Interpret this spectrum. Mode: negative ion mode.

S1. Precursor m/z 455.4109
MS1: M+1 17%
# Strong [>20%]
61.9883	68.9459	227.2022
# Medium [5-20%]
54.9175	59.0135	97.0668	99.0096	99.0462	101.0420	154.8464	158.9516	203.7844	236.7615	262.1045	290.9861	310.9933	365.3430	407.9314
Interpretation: Ion formula probably C28H55O4-. Some main peaks are unassigned, so the spectrum may be mixed. Elutes at 6.5 min. CE 30.

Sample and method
Organism or sample type: Homo sapiens
MS platform: Thermo Q Exactive Orbitrap
Study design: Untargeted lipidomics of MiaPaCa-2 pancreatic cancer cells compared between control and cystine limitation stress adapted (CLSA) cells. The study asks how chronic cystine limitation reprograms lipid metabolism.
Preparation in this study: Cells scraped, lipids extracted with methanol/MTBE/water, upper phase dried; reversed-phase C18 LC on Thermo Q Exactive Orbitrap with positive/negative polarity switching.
Sample: material: pancreatic cancer cells; extract: methanol/MTBE/water lipid extraction (upper MTBE phase); strain: MiaPaCa-2; chromatography: Reversed phase; Cadenza CD-C18 HPLC column (3.0 μm) 2.0 mm i.d. x 150 mm length (Imtakt, CD025)
Title: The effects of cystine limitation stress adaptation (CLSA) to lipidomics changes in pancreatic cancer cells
